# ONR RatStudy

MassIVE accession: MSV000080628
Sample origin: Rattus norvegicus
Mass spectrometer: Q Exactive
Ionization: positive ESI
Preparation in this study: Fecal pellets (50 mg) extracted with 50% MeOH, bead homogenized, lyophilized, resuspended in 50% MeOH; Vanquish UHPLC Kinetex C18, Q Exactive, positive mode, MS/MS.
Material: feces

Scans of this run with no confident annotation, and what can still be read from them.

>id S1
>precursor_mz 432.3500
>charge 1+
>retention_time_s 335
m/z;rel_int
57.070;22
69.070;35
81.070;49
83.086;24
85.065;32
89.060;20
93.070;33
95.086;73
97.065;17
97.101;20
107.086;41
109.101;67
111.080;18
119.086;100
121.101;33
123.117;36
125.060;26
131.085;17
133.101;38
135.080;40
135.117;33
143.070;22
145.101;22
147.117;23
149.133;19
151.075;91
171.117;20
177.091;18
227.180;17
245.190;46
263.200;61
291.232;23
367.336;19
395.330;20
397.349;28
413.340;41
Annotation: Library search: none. Formula candidates: C27H46NO3+, score 0.21. Fragments with one fitting formula: 171.117 C13H15+, 149.133 C11H17+, 147.117 C11H15+, 145.101 C11H13+, 135.117 C10H15+, 133.101 C10H13+, 131.085 C10H11+, 123.117 C9H15+, 119.086 C9H11+, 109.101 C8H13+, 107.086 C8H11+, 97.101 C7H13+, 95.086 C7H11+, 93.070 C7H9+, 89.060 C4H9O2+, 83.086 C6H11+, 81.070 C6H9+, 69.070 C5H9+, 57.070 C4H9+.

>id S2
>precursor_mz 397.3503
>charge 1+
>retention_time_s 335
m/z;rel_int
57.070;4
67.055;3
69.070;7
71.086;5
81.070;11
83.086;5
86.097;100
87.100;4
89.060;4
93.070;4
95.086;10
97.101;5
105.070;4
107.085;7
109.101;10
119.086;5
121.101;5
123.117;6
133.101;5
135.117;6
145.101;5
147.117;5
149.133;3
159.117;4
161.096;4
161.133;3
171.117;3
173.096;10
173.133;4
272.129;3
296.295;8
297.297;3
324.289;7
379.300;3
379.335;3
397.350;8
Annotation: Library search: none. No confident formula. Fragments with one fitting formula: 147.117 C11H15+, 135.117 C10H15+, 123.117 C9H15+, 109.101 C8H13+, 107.085 C8H11+, 97.101 C7H13+, 95.086 C7H11+, 86.097 C5H12N+, 81.070 C6H9+, 69.070 C5H9+.

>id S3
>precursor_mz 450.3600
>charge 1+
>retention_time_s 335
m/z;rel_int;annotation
57.070;15;C4H9+
67.055;10;C5H7+
69.070;33;C5H9+
71.086;9;C5H11+
81.070;43;C6H9+
83.049;17;C5H7O+
83.086;13;C6H11+
93.070;17;C7H9+
95.086;39;C7H11+
97.065;30;C6H9O+
107.086;23;C8H11+
109.101;77;C8H13+
119.086;15;C9H11+
121.101;27;
123.117;41;C9H15+
125.060;84;C7H9O2+
127.112;11;C8H15O+
133.101;11;C10H13+
135.117;25;C10H15+
137.133;11;C10H17+
143.070;100;C7H11O3+
145.101;11;C11H13+
147.117;18;C11H15+
149.097;12;C10H13O+
149.132;21;C11H17+
151.075;39;C9H11O2+
153.127;22;C10H17O+
157.086;13;C8H13O3+
159.117;11;C12H15+
161.132;11;C12H17+
163.148;10;C12H19+
165.092;10;C10H13O2+
177.164;11;C13H21+
203.180;9;C15H23+
259.240;14;C19H31+ (C8H17NO4 lost)
447.348;12;
Annotation: Likely formula C27H44O4 ([M+NH4]+, ion C27H48NO4+). A better scan would help confirm this.

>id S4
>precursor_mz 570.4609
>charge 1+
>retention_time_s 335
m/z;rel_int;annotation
57.070;20;C4H9+
59.050;5;C3H7O+
67.055;2;
69.070;4;C5H9+
71.049;1;
71.086;23;C5H11+
73.029;14;C3H5O2+
73.065;7;C4H9O+
81.070;4;C6H9+
83.086;3;
85.101;16;C6H13+
87.044;8;C4H7O2+
89.060;100;C4H9O2+
90.063;2;
95.086;6;C7H11+
97.101;5;C7H13+
99.117;2;
107.070;2;
107.086;2;
109.101;6;C8H13+
117.091;4;C6H13O2+
119.085;2;
121.101;4;
131.070;4;C6H11O3+
133.086;49;C6H13O3+
134.089;2;
135.117;1;
145.101;1;
147.117;2;
157.101;1;
177.112;15;C8H17O4+
221.138;2;
271.262;2;
299.200;2;
371.228;7;C16H35O9+ (C13H29N lost)
447.347;5;
Annotation: [M+NH4]+ of C29H60O9; a weak lead is CCCCCCCCCCCCCOCCOCCOCCOCCOCCOCCOCCOCCO or something close to it. Likely class: Organooxygen compounds.
Candidates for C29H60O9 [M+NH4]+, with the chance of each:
CCCCCCCCCCCCCOCCOCCOCCOCCOCCOCCOCCOCCO: 0.52
CC(C)CCCCCCCCCCOCCOCCOCCOCCOCCOCCOCCOCCO: 0.05
CCCCCCCCCCCC(C)OCCOCCOCCOCCOCCOCCOCCOCCO: 0.04
something else: 0.39

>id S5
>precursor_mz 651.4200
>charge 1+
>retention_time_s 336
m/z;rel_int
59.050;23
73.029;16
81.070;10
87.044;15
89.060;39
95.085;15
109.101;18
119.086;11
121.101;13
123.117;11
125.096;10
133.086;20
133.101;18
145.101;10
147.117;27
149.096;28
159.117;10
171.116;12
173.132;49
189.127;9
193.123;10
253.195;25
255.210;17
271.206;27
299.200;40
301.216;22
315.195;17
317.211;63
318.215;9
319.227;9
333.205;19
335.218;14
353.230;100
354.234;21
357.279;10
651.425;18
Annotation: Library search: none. No confident formula. Fragments with one fitting formula: 173.132 C13H17+, 171.116 C13H15+, 159.117 C12H15+, 147.117 C11H15+, 145.101 C11H13+, 133.101 C10H13+, 123.117 C9H15+, 119.086 C9H11+, 109.101 C8H13+, 95.085 C7H11+, 89.060 C4H9O2+, 87.044 C4H7O2+, 81.070 C6H9+, 73.029 C3H5O2+, 59.050 C3H7O+.

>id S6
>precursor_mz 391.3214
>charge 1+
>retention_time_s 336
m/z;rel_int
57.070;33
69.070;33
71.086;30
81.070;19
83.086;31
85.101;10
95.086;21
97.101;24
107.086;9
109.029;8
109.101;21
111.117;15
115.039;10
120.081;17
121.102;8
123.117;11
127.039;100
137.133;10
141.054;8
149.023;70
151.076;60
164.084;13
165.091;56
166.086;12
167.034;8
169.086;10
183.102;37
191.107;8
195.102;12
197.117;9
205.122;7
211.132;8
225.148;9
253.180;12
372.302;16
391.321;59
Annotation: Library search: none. No confident formula. Fragments with one fitting formula: 137.133 C10H17+, 123.117 C9H15+, 120.081 C8H10N+, 115.039 C5H7O3+, 111.117 C8H15+, 109.101 C8H13+, 107.086 C8H11+, 97.101 C7H13+, 95.086 C7H11+, 85.101 C6H13+, 83.086 C6H11+, 81.070 C6H9+, 71.086 C5H11+, 69.070 C5H9+, 57.070 C4H9+.

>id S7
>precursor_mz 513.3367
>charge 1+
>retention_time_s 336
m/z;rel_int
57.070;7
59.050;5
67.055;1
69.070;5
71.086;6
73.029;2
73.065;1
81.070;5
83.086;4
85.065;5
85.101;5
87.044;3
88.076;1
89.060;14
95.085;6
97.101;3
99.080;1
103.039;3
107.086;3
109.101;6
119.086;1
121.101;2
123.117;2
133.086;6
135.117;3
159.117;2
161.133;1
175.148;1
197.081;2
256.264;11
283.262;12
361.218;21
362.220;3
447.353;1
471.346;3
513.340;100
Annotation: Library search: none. No confident formula. Fragments with one fitting formula: 161.133 C12H17+, 159.117 C12H15+, 135.117 C10H15+, 123.117 C9H15+, 119.086 C9H11+, 109.101 C8H13+, 107.086 C8H11+, 103.039 C4H7O3+, 97.101 C7H13+, 95.085 C7H11+, 89.060 C4H9O2+, 88.076 C4H10NO+, 87.044 C4H7O2+, 85.101 C6H13+, 83.086 C6H11+, 81.070 C6H9+, 73.065 C4H9O+, 73.029 C3H5O2+, 71.086 C5H11+, 69.070 C5H9+, 67.055 C5H7+, 59.050 C3H7O+, 57.070 C4H9+.

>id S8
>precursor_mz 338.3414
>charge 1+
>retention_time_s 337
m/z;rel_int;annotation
55.055;18;C4H7+
57.070;54;C4H9+
67.055;24;C5H7+
69.070;68;C5H9+
71.086;33;C5H11+
81.070;50;C6H9+
83.086;74;C6H11+
85.101;20;C6H13+
86.060;11;C4H8NO+
93.070;17;C7H9+
95.086;69;C7H11+
97.065;15;C6H9O+
97.101;64;C7H13+
100.076;18;C5H10NO+
107.086;23;C8H11+
109.101;54;C8H13+
111.080;22;C7H11O+
111.117;33;C8H15+
114.091;25;C6H12NO+
121.101;38;
123.117;31;C9H15+
125.096;14;C8H13O+
125.132;12;C9H17+
128.107;14;C7H14NO+
135.117;44;C10H15+
137.132;13;C10H17+
139.112;10;C9H15O+ (C13H29N lost)
142.123;8;C8H16NO+ (C14H28 lost)
149.133;35;C11H17+ (C11H27NO lost)
163.148;23;C12H19+ (C10H25NO lost)
177.164;13;C13H21+ (C9H23NO lost)
191.180;11;
303.304;32;C22H39+ (H2O + NH3 lost)
321.314;38;C22H41O+ (NH3 lost)
322.317;13;
338.341;100;C22H44NO+ precursor
Annotation: Likely formula C22H43NO ([M+H]+, ion C22H44NO+). Likely class: Fatty Acyls.

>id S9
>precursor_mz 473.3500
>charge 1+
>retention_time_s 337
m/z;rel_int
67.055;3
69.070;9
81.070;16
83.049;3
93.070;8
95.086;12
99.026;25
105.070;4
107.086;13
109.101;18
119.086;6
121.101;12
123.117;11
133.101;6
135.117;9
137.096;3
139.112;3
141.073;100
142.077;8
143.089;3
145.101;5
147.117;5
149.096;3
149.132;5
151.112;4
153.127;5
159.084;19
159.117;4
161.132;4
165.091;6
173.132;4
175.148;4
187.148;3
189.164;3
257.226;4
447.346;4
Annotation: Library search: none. No confident formula. Fragments with one fitting formula: 147.117 C11H15+, 145.101 C11H13+, 135.117 C10H15+, 133.101 C10H13+, 123.117 C9H15+, 119.086 C9H11+, 109.101 C8H13+, 107.086 C8H11+, 95.086 C7H11+, 93.070 C7H9+, 81.070 C6H9+, 69.070 C5H9+.

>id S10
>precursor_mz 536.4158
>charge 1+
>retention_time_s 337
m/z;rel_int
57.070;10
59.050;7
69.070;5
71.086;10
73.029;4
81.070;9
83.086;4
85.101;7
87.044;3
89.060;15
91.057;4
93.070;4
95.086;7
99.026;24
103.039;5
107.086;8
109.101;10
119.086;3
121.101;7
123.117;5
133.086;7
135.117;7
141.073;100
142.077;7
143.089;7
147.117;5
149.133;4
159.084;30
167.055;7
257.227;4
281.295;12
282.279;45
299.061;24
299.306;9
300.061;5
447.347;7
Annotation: Ion formula probably C28H58NO8+. This ion alone may not settle the call. Much of the strong signal is not assigned to this ion.

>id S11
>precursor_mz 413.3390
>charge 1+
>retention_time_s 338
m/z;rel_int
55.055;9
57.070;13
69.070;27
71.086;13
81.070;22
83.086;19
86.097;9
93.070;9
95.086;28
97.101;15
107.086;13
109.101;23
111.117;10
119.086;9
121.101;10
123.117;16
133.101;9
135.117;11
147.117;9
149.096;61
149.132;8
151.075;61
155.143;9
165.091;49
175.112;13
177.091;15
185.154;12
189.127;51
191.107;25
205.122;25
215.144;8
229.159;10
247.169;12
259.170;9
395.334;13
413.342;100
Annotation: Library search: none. No confident formula. Fragments with one fitting formula: 149.132 C11H17+, 147.117 C11H15+, 135.117 C10H15+, 133.101 C10H13+, 123.117 C9H15+, 119.086 C9H11+, 111.117 C8H15+, 109.101 C8H13+, 107.086 C8H11+, 97.101 C7H13+, 95.086 C7H11+, 93.070 C7H9+, 86.097 C5H12N+, 83.086 C6H11+, 81.070 C6H9+, 71.086 C5H11+, 69.070 C5H9+, 57.070 C4H9+, 55.055 C4H7+.

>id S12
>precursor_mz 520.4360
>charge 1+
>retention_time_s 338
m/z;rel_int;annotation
57.070;5;C4H9+
67.055;6;C5H7+
69.070;12;C5H9+
81.070;24;C6H9+
83.086;5;C6H11+
89.060;12;
93.070;11;C7H9+
95.086;21;C7H11+
97.101;5;C7H13+
105.070;7;C8H9+
107.086;17;C8H11+
109.101;42;C8H13+
119.085;8;C9H11+
121.101;16;
123.117;100;C9H15+
124.120;9;
133.086;6;
133.101;10;C10H13+
135.117;15;C10H15+
139.112;8;C9H15O+
145.101;6;C11H13+
147.117;12;C11H15+
149.096;8;C10H13O+
149.133;13;C11H17+
151.112;13;C10H15O+
159.117;7;C12H15+
161.133;9;C12H17+
163.148;5;C12H19+
165.091;11;C10H13O2+
169.122;16;C10H17O2+
173.133;6;C13H17+
175.148;7;C13H19+
291.230;5;C19H31O2+
447.345;7;C28H47O4+ (C4H11N lost)
492.405;20;C30H54NO4+ (C2H4 lost)
493.409;7;
Annotation: Likely formula C32H54O4 ([M+NH4]+, ion C32H58NO4+).

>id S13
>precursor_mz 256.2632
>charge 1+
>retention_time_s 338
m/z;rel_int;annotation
57.070;6;C4H9+ (C12H25NO lost)
60.045;1;C2H6NO+ (C14H28 lost)
69.070;3;C5H9+ (C11H25NO lost)
71.086;3;C5H11+ (C11H23NO lost)
74.060;1;C3H8NO+ (C13H26 lost)
81.070;3;C6H9+ (C10H25NO lost)
83.086;3;C6H11+ (C10H23NO lost)
85.101;3;C6H13+ (C10H21NO lost)
88.076;10;C4H10NO+ (C12H24 lost)
89.060;10;
93.070;1;C7H9+ (C9H25NO lost)
95.086;5;C7H11+ (C9H23NO lost)
97.101;2;C7H13+ (C9H21NO lost)
102.092;5;C5H12NO+ (C11H22 lost)
107.085;3;C8H11+ (C8H23NO lost)
109.101;4;C8H13+ (C8H21NO lost)
116.107;1;C6H14NO+ (C10H20 lost)
119.085;2;
121.101;2;
123.117;1;C9H15+ (C7H19NO lost)
131.086;1;
133.086;4;
133.101;1;
135.117;1;C10H15+ (C6H19NO lost)
145.102;1;
147.117;2;
149.132;1;
159.117;2;
161.133;2;
171.117;1;
173.133;5;
175.148;2;
187.148;1;
201.164;1;
239.149;5;
256.263;100;C16H34NO+ precursor
Annotation: The ion is C16H34NO+.

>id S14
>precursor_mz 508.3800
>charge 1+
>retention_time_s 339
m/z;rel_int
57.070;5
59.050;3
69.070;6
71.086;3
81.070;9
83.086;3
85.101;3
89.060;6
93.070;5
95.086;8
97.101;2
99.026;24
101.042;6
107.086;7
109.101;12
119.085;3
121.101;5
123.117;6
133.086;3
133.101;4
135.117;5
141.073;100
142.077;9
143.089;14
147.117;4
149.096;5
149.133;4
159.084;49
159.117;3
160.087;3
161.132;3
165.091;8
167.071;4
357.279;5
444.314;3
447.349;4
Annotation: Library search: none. Formula candidates: C30H54NO3S+, score 0.11. Fragments with one fitting formula: 135.117 C10H15+, 123.117 C9H15+, 109.101 C8H13+, 107.086 C8H11+, 95.086 C7H11+, 89.060 C4H9O2+, 81.070 C6H9+, 69.070 C5H9+.

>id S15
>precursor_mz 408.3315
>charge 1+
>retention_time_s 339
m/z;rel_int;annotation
55.055;4;C4H7+
57.070;30;C4H9+
69.070;11;C5H9+
71.086;27;C5H11+
73.029;48;C3H5O2+
81.070;12;C6H9+
83.086;6;C6H11+
85.101;17;C6H13+
89.060;100;
90.063;2;
95.085;11;C7H11+
97.101;8;C7H13+
99.081;5;C6H11O+
107.070;7;C4H11O3+
107.086;6;C8H11+
109.101;10;C8H13+
121.101;6;
123.117;6;C9H15+
133.086;42;
135.117;4;
147.117;2;
149.024;7;
149.096;8;C10H13O+
149.132;2;
151.097;7;C6H15O4+
165.128;2;
169.101;4;
177.113;8;
195.123;85;C8H19O5+
196.127;6;
205.107;2;
223.118;4;C9H19O6+ (C12H27N lost)
251.046;2;
265.196;9;
363.310;16;C20H43O5+ (CH3NO lost)
364.312;2;
Annotation: [M+NH4]+ of C21H42O6; a weak lead is 2-[2-[2-(2-dodecoxyethoxy)ethoxy]ethoxy]ethyl formate, CCCCCCCCCCCCOCCOCCOCCOCCOC=O or something close to it. Likely class: Carboxylic acids and derivatives.
Candidates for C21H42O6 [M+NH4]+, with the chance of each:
2-[2-[2-(2-dodecoxyethoxy)ethoxy]ethoxy]ethyl formate, CCCCCCCCCCCCOCCOCCOCCOCCOC=O: 0.68
something else: 0.32

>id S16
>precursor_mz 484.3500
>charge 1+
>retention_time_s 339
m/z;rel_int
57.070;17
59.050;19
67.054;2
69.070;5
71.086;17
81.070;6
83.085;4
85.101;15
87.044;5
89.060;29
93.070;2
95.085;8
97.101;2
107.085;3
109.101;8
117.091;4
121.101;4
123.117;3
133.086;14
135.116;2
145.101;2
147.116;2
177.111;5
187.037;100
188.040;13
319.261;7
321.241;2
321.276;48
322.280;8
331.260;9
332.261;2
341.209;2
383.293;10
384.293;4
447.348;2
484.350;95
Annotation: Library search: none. No confident formula. Fragments with one fitting formula: 109.101 C8H13+, 95.085 C7H11+, 89.060 C4H9O2+, 85.101 C6H13+, 81.070 C6H9+, 71.086 C5H11+, 69.070 C5H9+, 59.050 C3H7O+, 57.070 C4H9+.
